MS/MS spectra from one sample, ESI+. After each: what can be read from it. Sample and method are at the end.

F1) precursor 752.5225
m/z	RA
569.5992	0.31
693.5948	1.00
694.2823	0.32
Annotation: Composition C40H76NNaO8P+; not identified further. A better scan would help confirm this. Much of the strong signal is not assigned to this ion. Retention time: 1002 s.

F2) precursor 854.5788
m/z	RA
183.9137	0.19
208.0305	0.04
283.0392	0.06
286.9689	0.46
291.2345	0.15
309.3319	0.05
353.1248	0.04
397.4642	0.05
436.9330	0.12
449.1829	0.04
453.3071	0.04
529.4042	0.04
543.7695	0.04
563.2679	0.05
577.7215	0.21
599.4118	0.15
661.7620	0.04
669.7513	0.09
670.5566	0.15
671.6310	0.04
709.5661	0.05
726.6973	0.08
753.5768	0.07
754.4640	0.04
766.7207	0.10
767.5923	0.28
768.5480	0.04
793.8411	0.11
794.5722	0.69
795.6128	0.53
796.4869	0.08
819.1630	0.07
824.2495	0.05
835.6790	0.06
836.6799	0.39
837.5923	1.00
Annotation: Best ion formula, uncertain: C43H85NO13P+. Retention time: 1009 s.

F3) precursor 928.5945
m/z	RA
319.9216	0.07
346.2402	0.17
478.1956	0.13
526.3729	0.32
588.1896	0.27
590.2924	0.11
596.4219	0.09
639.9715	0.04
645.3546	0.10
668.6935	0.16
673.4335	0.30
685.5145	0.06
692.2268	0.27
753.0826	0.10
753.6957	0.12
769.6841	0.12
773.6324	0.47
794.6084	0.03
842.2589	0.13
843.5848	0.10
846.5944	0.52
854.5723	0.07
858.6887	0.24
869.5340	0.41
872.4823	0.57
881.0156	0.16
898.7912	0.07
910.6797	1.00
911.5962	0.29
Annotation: Best ion formula, uncertain: C49H87NO13P+. A better scan would help confirm this. Retention time: 1011 s.

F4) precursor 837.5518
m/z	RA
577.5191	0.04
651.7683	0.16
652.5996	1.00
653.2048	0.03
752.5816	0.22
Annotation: Best ion formula, uncertain: C43H82O13P+. Another ion of the same compound would help confirm this. Retention time: 1012 s.

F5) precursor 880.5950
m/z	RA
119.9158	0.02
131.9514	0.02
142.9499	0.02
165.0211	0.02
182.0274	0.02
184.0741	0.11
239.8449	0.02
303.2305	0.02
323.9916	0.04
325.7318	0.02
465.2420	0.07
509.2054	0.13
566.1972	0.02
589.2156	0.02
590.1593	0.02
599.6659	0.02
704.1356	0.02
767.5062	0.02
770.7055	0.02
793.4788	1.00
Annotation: Best ion formula, uncertain: C45H87NO13P+. A better scan would help confirm this. Retention time: 1018 s.

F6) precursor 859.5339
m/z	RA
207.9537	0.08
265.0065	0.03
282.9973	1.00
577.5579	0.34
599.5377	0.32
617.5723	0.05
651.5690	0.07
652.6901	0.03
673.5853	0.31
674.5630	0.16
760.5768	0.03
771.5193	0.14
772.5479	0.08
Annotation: Best ion formula, uncertain: C43H81NaO13P+. A better scan would help confirm this. Retention time: 1020 s.

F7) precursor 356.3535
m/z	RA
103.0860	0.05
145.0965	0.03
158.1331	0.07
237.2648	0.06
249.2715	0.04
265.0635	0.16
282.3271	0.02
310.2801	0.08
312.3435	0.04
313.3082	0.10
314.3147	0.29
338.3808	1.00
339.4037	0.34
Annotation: Composition C22H46NO2+; not identified further. Much of the strong signal is not assigned to this ion. Retention time: 1022 s.

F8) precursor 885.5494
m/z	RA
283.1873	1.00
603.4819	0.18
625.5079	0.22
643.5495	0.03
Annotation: Best ion formula, uncertain: C45H83NaO13P+. A better scan would help confirm this. Retention time: 1023 s.

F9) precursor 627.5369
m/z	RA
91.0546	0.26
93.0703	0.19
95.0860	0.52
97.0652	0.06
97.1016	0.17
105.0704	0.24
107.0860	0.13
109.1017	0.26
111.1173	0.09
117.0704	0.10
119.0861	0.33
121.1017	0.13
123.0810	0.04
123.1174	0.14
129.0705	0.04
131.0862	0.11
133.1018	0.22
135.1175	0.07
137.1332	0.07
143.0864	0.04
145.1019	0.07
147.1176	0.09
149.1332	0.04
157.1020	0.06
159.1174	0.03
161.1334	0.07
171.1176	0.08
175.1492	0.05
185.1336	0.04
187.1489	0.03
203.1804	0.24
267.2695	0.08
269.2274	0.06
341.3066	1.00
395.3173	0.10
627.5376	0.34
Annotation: Best ion formula, uncertain: C41H71O4+. Retention time: 1027 s.
Peaks:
627.5376 = C41H71O4+ (precursor)
395.3173 = C24H43O4+
341.3066 = C21H41O3+
269.2274 = C20H29+
267.2695 = C18H35O+
203.1804 = C15H23+
185.1336 = C14H17+
175.1492 = C13H19+
171.1176 = C13H15+
161.1334 = C12H17+
157.1020 = C12H13+
147.1176 = C11H15+
145.1019 = C11H13+
143.0864 = C11H11+
137.1332 = C10H17+
135.1175 = C10H15+
133.1018 = C10H13+
131.0862 = C10H11+
123.1174 = C9H15+
123.0810 = C8H11O+
121.1017 = C9H13+
119.0861 = C9H11+
117.0704 = C9H9+
111.1173 = C8H15+
109.1017 = C8H13+
107.0860 = C8H11+
105.0704 = C8H9+
97.1016 = C7H13+
97.0652 = C6H9O+
95.0860 = C7H11+
93.0703 = C7H9+
91.0546 = C7H7+

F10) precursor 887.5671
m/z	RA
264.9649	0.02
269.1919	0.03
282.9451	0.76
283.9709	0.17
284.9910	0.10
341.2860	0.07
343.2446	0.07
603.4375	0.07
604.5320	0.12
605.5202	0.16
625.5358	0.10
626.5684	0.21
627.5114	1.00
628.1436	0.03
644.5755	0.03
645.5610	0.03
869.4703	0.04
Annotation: Best ion formula, uncertain: C47H84O13P+. A better scan would help confirm this. Retention time: 1029 s.

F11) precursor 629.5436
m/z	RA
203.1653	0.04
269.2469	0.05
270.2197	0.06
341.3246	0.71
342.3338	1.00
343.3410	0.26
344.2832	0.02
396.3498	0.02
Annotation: Best ion formula, uncertain: C41H71O4+. The selected precursor is its M+2 isotope peak. Retention time: 1038 s.

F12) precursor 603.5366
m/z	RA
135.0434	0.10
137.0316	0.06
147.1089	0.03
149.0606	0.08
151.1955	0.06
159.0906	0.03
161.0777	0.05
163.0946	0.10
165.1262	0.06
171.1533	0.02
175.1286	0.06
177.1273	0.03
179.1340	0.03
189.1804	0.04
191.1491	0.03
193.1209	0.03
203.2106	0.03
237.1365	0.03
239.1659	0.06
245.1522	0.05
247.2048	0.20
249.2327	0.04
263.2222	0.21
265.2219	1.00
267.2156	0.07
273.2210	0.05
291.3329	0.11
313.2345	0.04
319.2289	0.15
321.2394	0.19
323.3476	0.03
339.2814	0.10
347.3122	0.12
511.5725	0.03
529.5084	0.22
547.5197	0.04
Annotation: Best ion formula, uncertain: C39H71O4+. A better scan would help confirm this. Much of the strong signal is not assigned to this ion. Retention time: 1043 s.

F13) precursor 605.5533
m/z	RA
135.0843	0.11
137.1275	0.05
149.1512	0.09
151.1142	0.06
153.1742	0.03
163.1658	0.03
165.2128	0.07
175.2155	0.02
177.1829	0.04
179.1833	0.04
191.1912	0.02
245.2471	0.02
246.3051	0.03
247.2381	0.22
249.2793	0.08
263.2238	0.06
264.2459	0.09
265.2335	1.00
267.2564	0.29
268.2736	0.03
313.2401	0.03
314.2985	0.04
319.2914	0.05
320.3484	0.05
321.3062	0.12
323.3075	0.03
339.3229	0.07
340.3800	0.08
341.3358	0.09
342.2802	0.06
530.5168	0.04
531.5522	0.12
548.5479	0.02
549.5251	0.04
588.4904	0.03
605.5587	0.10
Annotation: Composition C39H73O4+; not identified further. A better scan would help confirm this. Much of the strong signal is not assigned to this ion. Retention time: 1056 s.

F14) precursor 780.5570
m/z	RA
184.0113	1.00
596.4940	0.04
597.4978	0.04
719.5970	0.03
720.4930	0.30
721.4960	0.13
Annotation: Best ion formula, uncertain: C44H79NO8P+. A better scan would help confirm this. Retention time: 1057 s.

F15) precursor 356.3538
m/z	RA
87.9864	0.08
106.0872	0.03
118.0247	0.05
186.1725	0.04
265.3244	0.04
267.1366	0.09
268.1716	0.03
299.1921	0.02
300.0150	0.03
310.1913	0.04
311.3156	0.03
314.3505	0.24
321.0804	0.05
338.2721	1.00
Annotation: Composition C22H46NO2+; not identified further. Much of the strong signal is not assigned to this ion. Retention time: 1060 s.

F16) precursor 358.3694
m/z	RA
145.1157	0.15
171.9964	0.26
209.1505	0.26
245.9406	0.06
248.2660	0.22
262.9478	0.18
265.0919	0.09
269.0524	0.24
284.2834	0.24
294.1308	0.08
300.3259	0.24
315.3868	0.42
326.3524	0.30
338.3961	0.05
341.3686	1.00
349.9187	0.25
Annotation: Composition C22H48NO2+; not identified further. Retention time: 1060 s.

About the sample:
Sample origin: Homo sapiens
Acquired on: LTQ Orbitrap Velos
Preparation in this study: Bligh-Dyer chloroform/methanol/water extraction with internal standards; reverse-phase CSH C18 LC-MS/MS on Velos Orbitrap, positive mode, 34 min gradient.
Time: 48 h
Material: cells
Strain: HEK293T
Treatment: viral protein orf7a plasmid
Title: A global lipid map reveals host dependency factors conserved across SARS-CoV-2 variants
